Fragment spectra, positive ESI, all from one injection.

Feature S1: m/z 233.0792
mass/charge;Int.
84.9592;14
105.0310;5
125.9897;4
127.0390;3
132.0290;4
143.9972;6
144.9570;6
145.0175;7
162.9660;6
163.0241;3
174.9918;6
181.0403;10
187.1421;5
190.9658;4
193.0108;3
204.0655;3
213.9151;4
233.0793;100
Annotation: Ion formula C11H14NaO4+; adduct and structure open. Another ion of the same compound would help confirm this. Retention time: 103 s.

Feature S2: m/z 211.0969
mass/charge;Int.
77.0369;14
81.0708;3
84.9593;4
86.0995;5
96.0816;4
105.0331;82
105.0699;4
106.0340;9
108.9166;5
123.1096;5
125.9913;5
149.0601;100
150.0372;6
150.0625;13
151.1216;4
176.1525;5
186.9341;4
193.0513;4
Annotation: [M+H]+ of C11H14O4, probably 2-(2-Hydroxyethoxy)ethyl benzoate, O=C(OCCOCCO)c1ccccc1. Likely class: Benzene and substituted derivatives. This scan alone may not settle the call. Retention time: 104 s.
Assigned peaks: 149.0601 C9H9O2+ (*CCOC(=O)c1ccccc1) | 105.0331 C7H5O+ benzoyl
Structure candidates for C11H14O4 [M+H]+, most likely first: 2-(2-Hydroxyethoxy)ethyl benzoate, O=C(OCCOCCO)c1ccccc1: 0.77 | not listed: 0.23

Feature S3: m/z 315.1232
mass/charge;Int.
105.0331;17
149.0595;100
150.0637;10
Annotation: Tentatively Diethylene glycol dibenzoate, O=C(OCCOCCOC(=O)c1ccccc1)c1ccccc1 or a related isomer (C18H18O5, [M+H]+). This scan alone may not settle the call. Retention time: 107 s.
Assigned peaks: 149.0595 C9H9O2+ | 105.0331 C7H5O+
Structure candidates for C18H18O5 [M+H]+, most likely first: Diethylene glycol dibenzoate, O=C(OCCOCCOC(=O)c1ccccc1)c1ccccc1: 0.39 | 2-[2-(2-benzoyloxyethoxy)ethyl]benzoic acid, O=C(OCCOCCc1ccccc1C(=O)O)c1ccccc1: 0.03 | not listed: 0.58

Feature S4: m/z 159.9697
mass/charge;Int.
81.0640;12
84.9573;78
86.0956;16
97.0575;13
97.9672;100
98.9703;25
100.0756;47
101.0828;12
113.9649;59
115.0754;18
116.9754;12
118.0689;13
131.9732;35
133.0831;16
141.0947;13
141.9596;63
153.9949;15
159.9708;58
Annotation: Tentative composition C4H2NO4S+. This scan alone may not settle the call. Some main peaks are unassigned, so the spectrum may be mixed. Retention time: 113 s.

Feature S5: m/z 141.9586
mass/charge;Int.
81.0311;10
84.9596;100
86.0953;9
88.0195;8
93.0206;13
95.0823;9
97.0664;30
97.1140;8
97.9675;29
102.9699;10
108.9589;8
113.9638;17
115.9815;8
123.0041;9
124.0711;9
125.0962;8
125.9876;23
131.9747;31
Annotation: Mass differences fit CO to 113.9638, CO2 to 97.9675. Retention time: 116 s.

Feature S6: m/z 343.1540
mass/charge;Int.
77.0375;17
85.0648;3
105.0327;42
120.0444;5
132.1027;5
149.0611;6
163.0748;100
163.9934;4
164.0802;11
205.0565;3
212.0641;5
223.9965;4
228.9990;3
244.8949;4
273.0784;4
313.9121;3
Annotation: Tentatively Di(propylene glycol) dibenzoate, CC(COCC(C)OC(=O)c1ccccc1)OC(=O)c1ccccc1 or a related isomer (C20H22O5, [M+H]+). This scan alone may not settle the call. Retention time: 117 s.
Assigned peaks: 163.0748 C10H11O2+ | 105.0327 C7H5O+
Structure candidates for C20H22O5 [M+H]+, most likely first: Di(propylene glycol) dibenzoate, CC(COCC(C)OC(=O)c1ccccc1)OC(=O)c1ccccc1: 0.39 | 2-(2-benzoyloxypropoxy)propyl benzoate, CC(COC(=O)c1ccccc1)OCC(C)OC(=O)c1ccccc1: 0.08 | 3-(2-benzoyloxypropoxy)propyl benzoate, CC(COCCCOC(=O)c1ccccc1)OC(=O)c1ccccc1: 0.07 | 3-(3-benzoyloxypropoxy)propyl benzoate, O=C(OCCCOCCCOC(=O)c1ccccc1)c1ccccc1: 0.05 | not listed: 0.41

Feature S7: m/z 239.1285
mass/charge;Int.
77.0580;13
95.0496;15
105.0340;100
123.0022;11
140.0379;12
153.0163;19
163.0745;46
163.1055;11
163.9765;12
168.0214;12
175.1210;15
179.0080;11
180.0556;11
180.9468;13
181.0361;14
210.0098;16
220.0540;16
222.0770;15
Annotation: Tentative composition C13H19O4+. Some main peaks are unassigned, so the spectrum may be mixed. Retention time: 120 s.

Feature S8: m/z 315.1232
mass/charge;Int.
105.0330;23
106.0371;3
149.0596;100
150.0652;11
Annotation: [M+H]+ of C18H18O5, probably Diethylene glycol dibenzoate, O=C(OCCOCCOC(=O)c1ccccc1)c1ccccc1. Retention time: 137 s.
Assigned peaks: 149.0596 C9H9O2+ (*CCOC(=O)c1ccccc1) | 105.0330 C7H5O+ benzoyl
Structure candidates for C18H18O5 [M+H]+, most likely first: Diethylene glycol dibenzoate, O=C(OCCOCCOC(=O)c1ccccc1)c1ccccc1: 0.84 | not listed: 0.16

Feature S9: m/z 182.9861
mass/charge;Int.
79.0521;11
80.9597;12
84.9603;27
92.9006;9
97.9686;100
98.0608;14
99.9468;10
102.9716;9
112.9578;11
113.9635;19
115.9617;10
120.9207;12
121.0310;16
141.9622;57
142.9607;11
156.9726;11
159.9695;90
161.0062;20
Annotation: Reads as inorganic or metal-containing ion. Retention time: 138 s.

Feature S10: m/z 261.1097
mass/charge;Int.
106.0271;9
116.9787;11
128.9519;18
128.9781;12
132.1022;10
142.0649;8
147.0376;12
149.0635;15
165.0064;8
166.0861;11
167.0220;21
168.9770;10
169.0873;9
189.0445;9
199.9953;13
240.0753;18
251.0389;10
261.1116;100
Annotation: By mass alone: 142.0649 C10H8N+, 132.1022 C6H14NO2+. Retention time: 142 s.

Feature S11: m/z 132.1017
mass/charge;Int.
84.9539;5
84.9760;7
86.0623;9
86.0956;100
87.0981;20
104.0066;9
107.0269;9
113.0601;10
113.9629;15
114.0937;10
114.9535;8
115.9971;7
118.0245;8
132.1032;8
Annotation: C6H14NO2+; most likely C6H13NO2 as [M+H]+. No structure assigned. This scan alone may not settle the call. Retention time: 142 s.
Assigned peaks: 132.1032 C6H14NO2+ precursor | 86.0956 C5H12N+ (CH2O2 lost)
Structure candidates for C6H13NO2 [M+H]+, most likely first: Isoleucine, CCC(C)C(N)C(=O)O: 0.14 | Leucine, CC(C)CC(N)C(=O)O: 0.03 | (2-amino-3-methylbutan-2-yl) formate, CC(C)C(C)(N)OC=O: 0.03 | not listed: 0.80

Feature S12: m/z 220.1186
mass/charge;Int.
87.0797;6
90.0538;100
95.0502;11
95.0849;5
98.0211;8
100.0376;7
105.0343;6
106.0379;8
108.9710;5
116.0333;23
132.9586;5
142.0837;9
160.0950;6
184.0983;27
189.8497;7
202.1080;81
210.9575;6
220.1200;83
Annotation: Mass differences fit H2O to 202.1080, 2 H2O to 184.0983. Retention time: 144 s.

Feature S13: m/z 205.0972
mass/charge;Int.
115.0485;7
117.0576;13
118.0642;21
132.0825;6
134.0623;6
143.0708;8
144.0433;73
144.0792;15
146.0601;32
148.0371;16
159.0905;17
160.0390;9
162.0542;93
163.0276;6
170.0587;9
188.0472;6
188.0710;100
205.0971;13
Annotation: C11H13N2O2+; most likely C11H12N2O2 as [M+H]+. No structure assigned. Retention time: 146 s.
Assigned peaks: 205.0971 C11H13N2O2+ precursor | 188.0710 C11H10NO2+ (NH3 lost) | 162.0542 C9H8NO2+ (C2H5N lost) | 160.0390 C9H6NO2+ (C2H7N lost) | 146.0601 C9H8NO+ (C2H5NO lost) | 118.0642 C8H8N+ (C3H5NO2 lost) | 117.0576 C8H7N+•

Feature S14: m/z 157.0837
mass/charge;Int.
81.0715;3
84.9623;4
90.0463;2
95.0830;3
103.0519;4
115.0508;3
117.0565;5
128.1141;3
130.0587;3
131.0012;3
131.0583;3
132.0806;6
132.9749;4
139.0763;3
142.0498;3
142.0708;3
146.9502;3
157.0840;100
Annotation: Mass differences fit 3 H2O to 103.0519. By mass alone: 115.0508 C4H7N2O2+. Retention time: 148 s.

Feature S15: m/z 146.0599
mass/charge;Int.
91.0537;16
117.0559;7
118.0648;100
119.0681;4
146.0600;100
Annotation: Ion formula C9H8NO+; adduct and structure open. This scan alone may not settle the call. Retention time: 150 s.
Assigned peaks: 146.0600 C9H8NO+ precursor | 118.0648 C8H8N+ (CO lost) | 91.0537 C7H7+ (C2HNO lost)

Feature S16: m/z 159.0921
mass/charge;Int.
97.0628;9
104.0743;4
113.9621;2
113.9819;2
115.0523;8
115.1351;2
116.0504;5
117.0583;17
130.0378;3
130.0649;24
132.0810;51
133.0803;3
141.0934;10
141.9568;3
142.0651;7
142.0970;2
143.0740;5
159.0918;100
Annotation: C10H11N2+; most likely C10H10N2 as [M+H]+. No structure assigned. Likely class: Indoles and derivatives. This scan alone may not settle the call. Retention time: 150 s.
Assigned peaks: 159.0918 C10H11N2+ precursor | 142.0651 C10H8N+ (NH3 lost) | 132.0810 C9H10N+ (HCN lost) | 130.0649 C9H8N+ (CH3N lost) | 117.0583 C8H7N+• | 116.0504 C8H6N+ (C2H5N lost)
Structure candidates for C10H10N2 [M+H]+, most likely first: 1,2,3,4-tetrahydropyrrolo[2,3-b]indole, c1ccc2c3c([nH]c2c1)NCC3: 0.35 | 3-(aziridin-2-yl)-1H-indole, c1ccc2c(C3CN3)c[nH]c2c1: 0.09 | 2-(1H-indol-3-yl)ethanimine, N=CCc1c[nH]c2ccccc12: 0.06 | not listed: 0.50

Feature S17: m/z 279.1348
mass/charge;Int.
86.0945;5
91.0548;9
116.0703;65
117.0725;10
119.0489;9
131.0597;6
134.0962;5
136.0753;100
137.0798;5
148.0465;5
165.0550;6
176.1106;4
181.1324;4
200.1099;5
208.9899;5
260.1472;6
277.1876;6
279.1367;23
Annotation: Likely tyrosyl-proline, NC(Cc1ccc(O)cc1)C(=O)N1CCCC1C(=O)O or a close isomer (C14H18N2O4, [M+H]+). Likely class: Carboxylic acids and derivatives. Retention time: 151 s.
Assigned peaks: 279.1367 C14H19N2O4+ precursor | 165.0550 C9H9O3+ | 136.0753 C8H10NO+ | 134.0962 C9H12N+ | 131.0597 C8H7N2+ | 119.0489 C8H7O+ | 116.0703 C5H10NO2+ | 91.0548 C7H7+
Structure candidates for C14H18N2O4 [M+H]+, most likely first: tyrosyl-proline, NC(Cc1ccc(O)cc1)C(=O)N1CCCC1C(=O)O: 0.86 | not listed: 0.14

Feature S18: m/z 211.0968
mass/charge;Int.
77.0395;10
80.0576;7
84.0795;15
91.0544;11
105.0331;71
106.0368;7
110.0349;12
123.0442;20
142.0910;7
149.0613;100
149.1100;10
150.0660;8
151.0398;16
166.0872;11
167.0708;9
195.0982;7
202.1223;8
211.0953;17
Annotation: By mass alone: 167.0708 C9H11O3+, 123.0442 C7H7O2+, 91.0544 C7H7+. Retention time: 152 s.

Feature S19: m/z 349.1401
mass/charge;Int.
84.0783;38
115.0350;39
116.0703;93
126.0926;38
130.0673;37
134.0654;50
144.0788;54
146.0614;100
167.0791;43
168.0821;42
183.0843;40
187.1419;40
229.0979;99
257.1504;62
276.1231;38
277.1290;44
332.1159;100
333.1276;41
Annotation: Mass differences fit C8H13NO5 to 146.0614. By mass alone: 116.0703 C5H10NO2+. Retention time: 152 s.

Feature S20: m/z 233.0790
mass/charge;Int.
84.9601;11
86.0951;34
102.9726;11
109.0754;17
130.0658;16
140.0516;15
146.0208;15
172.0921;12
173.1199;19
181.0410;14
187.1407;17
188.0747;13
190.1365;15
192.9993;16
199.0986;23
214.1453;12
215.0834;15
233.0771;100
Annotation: By mass alone: 130.0658 C9H8N+. Possible markers: 130.0658 (indole methylene). Retention time: 153 s.

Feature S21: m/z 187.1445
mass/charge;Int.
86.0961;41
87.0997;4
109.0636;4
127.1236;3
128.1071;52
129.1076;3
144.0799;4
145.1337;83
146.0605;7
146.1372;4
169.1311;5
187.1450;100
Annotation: C9H19N2O2+; most likely C9H18N2O2 as [M+H]+. No structure assigned. This scan alone may not settle the call. Retention time: 154 s.
Assigned peaks: 187.1450 C9H19N2O2+ precursor | 145.1337 C7H17N2O+ (C2H2O lost) | 128.1071 C7H14NO+ (C2H5NO lost) | 86.0961 C5H12N+
Structure candidates for C9H18N2O2 [M+H]+, most likely first: N-(5-acetamidopentyl)acetamide, CC(=O)NCCCCCNC(C)=O: 0.13 | not listed: 0.87

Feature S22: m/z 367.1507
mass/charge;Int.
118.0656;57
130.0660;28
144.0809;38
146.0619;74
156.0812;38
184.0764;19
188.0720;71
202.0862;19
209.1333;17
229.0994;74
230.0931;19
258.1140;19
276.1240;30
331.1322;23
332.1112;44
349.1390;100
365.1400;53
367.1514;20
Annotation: Tentatively 1-beta-D-Glucopyranosyl-L-tryptophan, NC(Cc1cn(C2OC(CO)C(O)C(O)C2O)c2ccccc12)C(=O)O (C17H22N2O7, [M+H]+). Likely class: Nucleoside and nucleotide analogues. Retention time: 154 s.
Assigned peaks: 367.1514 C17H23N2O7+ precursor | 349.1390 C17H21N2O6+ (H2O lost) | 276.1240 C15H18NO4+ (C2H5NO3 lost) | 230.0931 C14H14O3+• | 209.1333 C16H17+ | 202.0862 C12H12NO2+ | 184.0764 C12H10NO+ | 156.0812 C11H10N+ | 144.0809 C10H10N+ | 130.0660 C9H8N+ | 118.0656 C8H8N+
Structure candidates for C17H22N2O7 [M+H]+, most likely first: 1-beta-D-Glucopyranosyl-L-tryptophan, NC(Cc1cn(C2OC(CO)C(O)C(O)C2O)c2ccccc12)C(=O)O: 0.67 | Tryptophan 2-C-mannoside, NC(Cc1c(C2OC(CO)C(O)C(O)C2O)[nH]c2ccccc12)C(=O)O: 0.09 | not listed: 0.24

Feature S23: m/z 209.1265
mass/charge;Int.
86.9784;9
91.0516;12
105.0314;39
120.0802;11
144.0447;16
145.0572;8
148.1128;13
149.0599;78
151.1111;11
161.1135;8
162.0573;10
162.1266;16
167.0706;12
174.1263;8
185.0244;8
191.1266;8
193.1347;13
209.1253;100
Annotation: Ion formula C9H18N2NaO2+; adduct and structure open. Another ion of the same compound would help confirm this. Retention time: 154 s.

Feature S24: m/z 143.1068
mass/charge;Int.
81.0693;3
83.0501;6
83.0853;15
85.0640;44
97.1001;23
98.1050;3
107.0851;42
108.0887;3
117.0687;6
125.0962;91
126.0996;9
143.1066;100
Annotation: C8H15O2+; most likely C8H14O2 as [M+H]+. No structure assigned. Retention time: 155 s.
Assigned peaks: 143.1066 C8H15O2+ precursor | 125.0962 C8H13O+ (H2O lost) | 107.0851 C8H11+ (2 H2O lost) | 85.0640 C5H9O+ (C3H6O lost) | 83.0853 C6H11+ (C2H4O2 lost) | 83.0501 C5H7O+ (C3H8O lost)

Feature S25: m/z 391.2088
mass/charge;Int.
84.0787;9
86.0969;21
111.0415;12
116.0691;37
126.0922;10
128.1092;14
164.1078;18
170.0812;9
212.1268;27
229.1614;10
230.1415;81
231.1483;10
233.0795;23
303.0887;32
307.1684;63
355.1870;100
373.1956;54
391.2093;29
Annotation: C17H31N2O8+; most likely C17H30N2O8 as [M+H]+. No structure assigned. Likely class: Carboxylic acids and derivatives. This scan alone may not settle the call. Retention time: 156 s.
Assigned peaks: 391.2093 C17H31N2O8+ precursor | 373.1956 C17H29N2O7+ (H2O lost) | 355.1870 C17H27N2O6+ (2 H2O lost) | 231.1483 C14H19N2O+ | 230.1415 C14H18N2O+• | 170.0812 C8H12NO3+ | 164.1078 C10H14NO+ | 126.0922 C7H12NO+ | 86.0969 C5H12N+
Structure candidates for C17H30N2O8 [M+H]+, most likely first: CC(C)CC(NCC(=O)C(O)C(O)C(O)CO)C(=O)N1CCCC1C(=O)O (in silico): 0.14 | not listed: 0.86

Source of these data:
Organism or sample type: Homo sapiens
Acquired on: maXis
Extract: ethanol extraction
Material: stool
Recent antibiotic use: <6 months
Dataset: CMI - UVA Fecal Metabolomics 10.11.2018
Keywords: CMI, GNPS, Fecal, Metabolomics
MassIVE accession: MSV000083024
